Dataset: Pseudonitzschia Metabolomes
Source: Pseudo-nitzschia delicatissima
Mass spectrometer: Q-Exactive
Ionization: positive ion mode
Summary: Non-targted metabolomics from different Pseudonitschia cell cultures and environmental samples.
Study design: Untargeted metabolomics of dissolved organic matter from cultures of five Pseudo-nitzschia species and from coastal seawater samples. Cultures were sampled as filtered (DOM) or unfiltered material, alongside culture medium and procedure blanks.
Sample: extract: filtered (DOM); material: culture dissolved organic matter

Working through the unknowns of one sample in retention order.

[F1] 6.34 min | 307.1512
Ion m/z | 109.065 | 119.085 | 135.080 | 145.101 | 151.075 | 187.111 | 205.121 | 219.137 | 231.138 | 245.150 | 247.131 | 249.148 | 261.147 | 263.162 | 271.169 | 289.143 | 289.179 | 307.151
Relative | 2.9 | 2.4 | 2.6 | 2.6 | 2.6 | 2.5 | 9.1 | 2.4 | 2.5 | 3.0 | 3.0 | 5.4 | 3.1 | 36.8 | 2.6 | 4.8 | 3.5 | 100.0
ann | C7H9O+ | C9H11+ | C9H11O+ | C11H13+ | C9H11O2+ | C13H15O+ | C11H18NaO2+ | C14H19O2+ (loss of CH5NaO3) | C15H19O2+ (loss of H5NaO3) | C14H22NaO2+ (loss of CH2O3) | C13H20NaO3+ (loss of C2H4O2) | C15H21O3+ (loss of H3NaO2) | C14H22NaO3+ (loss of CH2O2) | C14H24NaO3+ (loss of CO2) | - | - | - | C15H24NaO5+ precursor
Assignment: Ion C15H24NaO5+, likely [M+Na]+ of C15H24O5; structure open.

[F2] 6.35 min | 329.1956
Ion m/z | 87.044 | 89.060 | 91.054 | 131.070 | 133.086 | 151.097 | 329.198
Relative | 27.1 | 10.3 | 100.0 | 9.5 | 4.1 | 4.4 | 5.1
ann | C4H7O2+ | C4H9O2+ | C7H7+ | C6H11O3+ | C6H13O3+ | C6H15O4+ | C17H29O6+ precursor
Assignment: Ion formula probably C17H29O6+.

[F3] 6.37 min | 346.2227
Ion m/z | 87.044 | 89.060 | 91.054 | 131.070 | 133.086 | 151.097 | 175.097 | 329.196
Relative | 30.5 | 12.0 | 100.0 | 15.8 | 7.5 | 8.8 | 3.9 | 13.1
ann | C4H7O2+ | C4H9O2+ | C7H7+ | C6H11O3+ | C6H13O3+ | C6H15O4+ | - | C17H29O6+ (loss of NH3)
Assignment: [M+NH4]+ of C17H28O6; best candidate, uncertain: OCCOCCOCCOCCOCCOCc1ccccc1.
Candidates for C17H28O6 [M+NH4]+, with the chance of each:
- 68% OCCOCCOCCOCCOCCOCc1ccccc1
- 32% not listed
